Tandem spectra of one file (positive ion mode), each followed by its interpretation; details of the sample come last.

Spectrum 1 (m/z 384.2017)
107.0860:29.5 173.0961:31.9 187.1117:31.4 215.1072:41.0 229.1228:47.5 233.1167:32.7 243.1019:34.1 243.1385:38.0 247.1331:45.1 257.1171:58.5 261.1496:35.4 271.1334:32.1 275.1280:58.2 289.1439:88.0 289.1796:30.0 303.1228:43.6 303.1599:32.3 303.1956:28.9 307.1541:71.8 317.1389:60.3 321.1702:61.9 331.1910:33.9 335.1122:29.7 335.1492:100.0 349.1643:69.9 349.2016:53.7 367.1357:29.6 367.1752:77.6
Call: Ion C19H30NO7+, likely [M+NH4]+ of C19H26O7; structure open. Eluted at 8.4 min.

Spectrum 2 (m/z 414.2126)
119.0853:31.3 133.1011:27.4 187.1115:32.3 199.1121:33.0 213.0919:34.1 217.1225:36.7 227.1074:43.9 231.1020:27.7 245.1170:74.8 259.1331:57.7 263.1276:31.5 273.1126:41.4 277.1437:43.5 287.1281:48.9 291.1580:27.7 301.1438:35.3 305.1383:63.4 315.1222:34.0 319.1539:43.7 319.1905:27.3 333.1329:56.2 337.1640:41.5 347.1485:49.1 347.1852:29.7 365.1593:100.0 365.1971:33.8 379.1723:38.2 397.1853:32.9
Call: Ion C20H32NO8+, likely [M+NH4]+ of C20H28O8; structure open. Eluted at 9.2 min.

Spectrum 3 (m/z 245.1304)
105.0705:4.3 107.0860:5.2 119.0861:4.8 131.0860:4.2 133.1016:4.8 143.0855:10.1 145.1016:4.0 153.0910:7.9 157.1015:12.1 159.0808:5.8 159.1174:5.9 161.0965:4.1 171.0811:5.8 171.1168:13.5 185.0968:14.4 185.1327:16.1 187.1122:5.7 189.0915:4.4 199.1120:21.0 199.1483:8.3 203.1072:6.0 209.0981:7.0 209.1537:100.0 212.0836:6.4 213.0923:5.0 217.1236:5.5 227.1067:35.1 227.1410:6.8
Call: Precursor loses HCl to 209.1537. By mass alone: 159.1174 C12H15+, 159.0808 C11H11O+, 157.1015 C12H13+, 107.0860 C8H11+. Eluted at 9.4 min.

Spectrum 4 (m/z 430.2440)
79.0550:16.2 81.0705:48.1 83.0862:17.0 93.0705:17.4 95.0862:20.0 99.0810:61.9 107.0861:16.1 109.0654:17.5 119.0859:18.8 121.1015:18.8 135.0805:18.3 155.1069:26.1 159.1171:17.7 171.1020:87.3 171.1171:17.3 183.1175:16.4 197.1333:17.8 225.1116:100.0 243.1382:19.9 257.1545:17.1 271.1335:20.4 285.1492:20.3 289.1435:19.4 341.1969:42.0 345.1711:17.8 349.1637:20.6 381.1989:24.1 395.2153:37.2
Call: Ion C21H36NO8+, likely [M+NH4]+ of C21H32O8; structure open. Eluted at 9.9 min.
Fragment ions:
79.0550 = C6H7+
81.0705 = C6H9+
83.0862 = C6H11+
93.0705 = C7H9+
95.0862 = C7H11+
99.0810 = C6H11O+
107.0861 = C8H11+
109.0654 = C7H9O+
119.0859 = C9H11+
121.1015 = C9H13+
135.0805 = C9H11O+
155.1069 = C9H15O2+
159.1171 = C12H15+
171.1020 = C9H15O3+
171.1171 = C13H15+
183.1175 = C14H15+
197.1333 = C15H17+
285.1492 = C18H21O3+
341.1969 = C18H29O6+ (C3H7NO2 lost)
345.1711 = C20H25O5+ (CH11NO3 lost)

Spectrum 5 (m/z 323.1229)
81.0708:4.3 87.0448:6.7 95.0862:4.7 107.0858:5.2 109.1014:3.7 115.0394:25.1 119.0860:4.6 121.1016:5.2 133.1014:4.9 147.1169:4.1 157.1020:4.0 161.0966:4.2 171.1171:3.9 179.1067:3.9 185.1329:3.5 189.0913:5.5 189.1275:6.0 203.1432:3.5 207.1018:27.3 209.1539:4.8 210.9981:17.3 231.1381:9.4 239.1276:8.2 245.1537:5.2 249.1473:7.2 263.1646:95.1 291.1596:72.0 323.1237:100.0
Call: By mass alone: 133.1014 C10H13+, 121.1016 C9H13+, 115.0394 C5H7O3+, 107.0858 C8H11+, 87.0448 C4H7O2+. Eluted at 10.1 min.

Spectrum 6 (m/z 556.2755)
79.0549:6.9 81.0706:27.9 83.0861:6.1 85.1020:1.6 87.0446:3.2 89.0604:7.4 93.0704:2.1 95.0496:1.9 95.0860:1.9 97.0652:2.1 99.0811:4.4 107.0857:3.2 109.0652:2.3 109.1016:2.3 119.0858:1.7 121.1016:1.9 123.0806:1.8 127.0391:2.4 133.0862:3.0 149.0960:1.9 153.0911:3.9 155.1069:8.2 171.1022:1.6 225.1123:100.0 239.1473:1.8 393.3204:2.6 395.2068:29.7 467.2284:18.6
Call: Ion C27H42NO11+, likely [M+NH4]+ of C27H38O11; structure open. Eluted at 10.4 min.
Structure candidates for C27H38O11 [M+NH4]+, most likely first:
C=CC(=O)OCC(CC)(COCCC(=O)OCC(CC)(COC(=O)C=C)COC(=O)C=C)COC(=O)C=C, p=0.46
C=CC(=O)OCCC(=O)OCC(CC)(COCC(CC)(COC(=O)C=C)COC(=O)C=C)COC(=O)C=C (in silico), p=0.04
something else, p=0.50
Fragment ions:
79.0549 = C6H7+
81.0706 = C6H9+
83.0861 = C6H11+
89.0604 = C4H9O2+
99.0811 = C6H11O+
155.1069 = C9H15O2+
225.1123 = C12H17O4+
395.2068 = C21H31O7+
467.2284 = C24H35O9+ (C3H7NO2 lost)

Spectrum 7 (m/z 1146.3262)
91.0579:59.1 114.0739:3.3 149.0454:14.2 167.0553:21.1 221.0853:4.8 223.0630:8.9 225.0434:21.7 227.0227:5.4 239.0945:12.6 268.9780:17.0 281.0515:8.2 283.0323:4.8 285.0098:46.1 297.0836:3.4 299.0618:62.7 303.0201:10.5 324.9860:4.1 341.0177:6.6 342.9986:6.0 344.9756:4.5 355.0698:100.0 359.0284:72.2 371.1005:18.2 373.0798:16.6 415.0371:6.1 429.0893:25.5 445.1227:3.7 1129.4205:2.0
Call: Reads as siloxane background ion. Eluted at 11.2 min.

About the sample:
Source given for the study: environmental samples
Instrument: Q Exactive
Preparation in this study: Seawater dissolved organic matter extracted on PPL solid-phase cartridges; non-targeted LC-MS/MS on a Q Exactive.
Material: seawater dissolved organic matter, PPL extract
Extract: PPL solid-phase extraction
Setting: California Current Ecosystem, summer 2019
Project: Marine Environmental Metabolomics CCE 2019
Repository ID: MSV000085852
